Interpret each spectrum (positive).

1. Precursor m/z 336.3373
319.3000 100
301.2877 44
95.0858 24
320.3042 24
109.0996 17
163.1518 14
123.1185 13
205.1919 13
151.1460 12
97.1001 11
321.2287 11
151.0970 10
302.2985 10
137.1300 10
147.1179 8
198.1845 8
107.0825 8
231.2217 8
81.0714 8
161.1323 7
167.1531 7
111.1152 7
Low-mass fragments fit 111.1152 C8H15+, 97.1001 C7H13+, 95.0858 C7H11+, 81.0714 C6H9+. It comes off at 11.3 min.

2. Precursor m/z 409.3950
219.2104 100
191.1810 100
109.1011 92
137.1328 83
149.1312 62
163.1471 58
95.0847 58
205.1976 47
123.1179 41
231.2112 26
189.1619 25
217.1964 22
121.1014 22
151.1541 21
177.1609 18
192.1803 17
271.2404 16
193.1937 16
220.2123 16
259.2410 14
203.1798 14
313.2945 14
Low-mass fragments fit 137.1328 C10H17+, 123.1179 C9H15+. It comes off at 11.2 min.

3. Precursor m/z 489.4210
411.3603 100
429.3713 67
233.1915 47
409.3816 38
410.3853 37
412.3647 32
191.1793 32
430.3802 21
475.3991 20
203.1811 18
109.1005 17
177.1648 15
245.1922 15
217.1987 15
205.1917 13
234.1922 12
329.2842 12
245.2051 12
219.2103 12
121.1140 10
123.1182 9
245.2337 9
Low-mass fragments fit 123.1182 C9H15+. It comes off at 11.3 min.

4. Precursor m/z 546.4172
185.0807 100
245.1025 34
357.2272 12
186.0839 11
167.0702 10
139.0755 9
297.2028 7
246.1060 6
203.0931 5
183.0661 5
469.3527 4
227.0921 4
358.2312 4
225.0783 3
Tentative composition C33H56NO5+. This scan alone may not settle the call. Estimated probability 0.70. It comes off at 12.4 min.
Annotated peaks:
  297.2028: C17H29O4+
  185.0807: C9H13O4+
  183.0661: C9H11O4+
  167.0702: C9H11O3+
  139.0755: C8H11O2+

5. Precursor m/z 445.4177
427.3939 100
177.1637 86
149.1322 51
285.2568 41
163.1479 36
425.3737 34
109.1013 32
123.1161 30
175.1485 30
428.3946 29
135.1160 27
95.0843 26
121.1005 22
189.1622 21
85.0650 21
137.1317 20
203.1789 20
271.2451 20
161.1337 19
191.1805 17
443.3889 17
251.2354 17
Unassigned. It comes off at 11.9 min.

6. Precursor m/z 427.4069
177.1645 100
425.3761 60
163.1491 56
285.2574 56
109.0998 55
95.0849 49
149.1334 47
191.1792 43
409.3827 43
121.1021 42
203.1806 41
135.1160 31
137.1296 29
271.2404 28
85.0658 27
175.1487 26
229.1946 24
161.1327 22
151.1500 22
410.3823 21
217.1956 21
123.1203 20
Mass differences fit NH3 to 410.3823. Low-mass fragments fit 163.1491 C12H19+, 149.1334 C11H17+. It comes off at 12.0 min.

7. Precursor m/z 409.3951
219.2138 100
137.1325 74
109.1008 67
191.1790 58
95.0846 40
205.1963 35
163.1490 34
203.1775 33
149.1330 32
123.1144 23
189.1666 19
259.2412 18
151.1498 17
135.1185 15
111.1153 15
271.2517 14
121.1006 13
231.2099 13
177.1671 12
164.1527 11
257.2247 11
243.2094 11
Low-mass fragments fit 163.1490 C12H19+, 149.1330 C11H17+, 111.1153 C8H15+. It comes off at 11.6 min.

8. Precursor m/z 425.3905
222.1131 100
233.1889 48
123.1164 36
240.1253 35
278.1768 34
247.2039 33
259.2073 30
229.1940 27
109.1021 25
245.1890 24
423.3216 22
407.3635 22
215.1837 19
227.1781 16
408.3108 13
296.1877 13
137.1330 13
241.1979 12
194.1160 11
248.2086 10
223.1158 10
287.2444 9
Low-mass fragments fit 137.1330 C10H17+, 109.1021 C8H13+. It comes off at 10.5 min.

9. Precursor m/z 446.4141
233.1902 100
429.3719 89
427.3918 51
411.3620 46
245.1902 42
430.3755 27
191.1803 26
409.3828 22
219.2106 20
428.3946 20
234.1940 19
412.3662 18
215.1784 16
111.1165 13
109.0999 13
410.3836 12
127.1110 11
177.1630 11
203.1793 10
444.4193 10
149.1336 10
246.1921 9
Low-mass fragments fit 149.1336 C11H17+, 111.1165 C8H15+. It comes off at 11.3 min.

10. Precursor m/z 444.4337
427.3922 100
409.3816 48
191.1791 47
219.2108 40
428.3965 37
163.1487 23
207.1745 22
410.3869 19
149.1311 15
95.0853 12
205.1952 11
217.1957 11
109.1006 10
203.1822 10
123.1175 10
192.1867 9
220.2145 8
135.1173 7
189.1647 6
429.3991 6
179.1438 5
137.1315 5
Low-mass fragments fit 163.1487 C12H19+, 135.1173 C10H15+, 123.1175 C9H15+. It comes off at 10.7 min.

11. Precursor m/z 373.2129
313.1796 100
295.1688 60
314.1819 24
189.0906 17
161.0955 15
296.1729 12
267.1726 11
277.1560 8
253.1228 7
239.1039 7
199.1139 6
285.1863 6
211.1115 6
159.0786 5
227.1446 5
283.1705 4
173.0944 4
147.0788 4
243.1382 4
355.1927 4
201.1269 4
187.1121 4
Formula candidates: C21H29N2O4+ (86% of fragment height). It comes off at 11.9 min.

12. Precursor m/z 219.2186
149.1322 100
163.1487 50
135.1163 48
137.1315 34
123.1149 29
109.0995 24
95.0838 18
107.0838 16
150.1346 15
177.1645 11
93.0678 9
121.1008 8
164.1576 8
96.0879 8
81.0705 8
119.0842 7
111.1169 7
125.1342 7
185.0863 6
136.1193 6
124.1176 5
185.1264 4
Unassigned. It comes off at 10.7 min.

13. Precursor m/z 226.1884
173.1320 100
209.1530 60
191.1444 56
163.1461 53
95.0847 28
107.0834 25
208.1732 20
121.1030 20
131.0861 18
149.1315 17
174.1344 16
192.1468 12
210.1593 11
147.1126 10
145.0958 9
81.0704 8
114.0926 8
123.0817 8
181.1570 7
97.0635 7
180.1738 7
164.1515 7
No annotation. It comes off at 9.9 min.

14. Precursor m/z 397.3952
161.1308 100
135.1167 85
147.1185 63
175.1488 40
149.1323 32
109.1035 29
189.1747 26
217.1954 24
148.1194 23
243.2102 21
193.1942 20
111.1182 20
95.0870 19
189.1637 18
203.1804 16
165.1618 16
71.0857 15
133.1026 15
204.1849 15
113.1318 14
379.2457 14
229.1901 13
Low-mass fragments fit 113.1318 C8H17+, 111.1182 C8H15+, 95.0870 C7H11+, 71.0857 C5H11+. It comes off at 12.4 min.

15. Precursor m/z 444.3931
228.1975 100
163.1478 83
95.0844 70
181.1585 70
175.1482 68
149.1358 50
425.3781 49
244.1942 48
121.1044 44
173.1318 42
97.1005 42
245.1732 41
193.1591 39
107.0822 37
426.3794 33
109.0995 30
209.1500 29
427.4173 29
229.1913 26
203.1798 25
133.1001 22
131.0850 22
Mass differences fit H2O to 426.3794. Low-mass fragments fit 97.1005 C7H13+. It comes off at 10.3 min.

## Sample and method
Source given for the study: eudicotyledons
Instrument: Maxis II q-TOF
Preparation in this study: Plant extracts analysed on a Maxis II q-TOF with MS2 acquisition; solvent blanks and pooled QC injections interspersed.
Dataset: Various plant parts
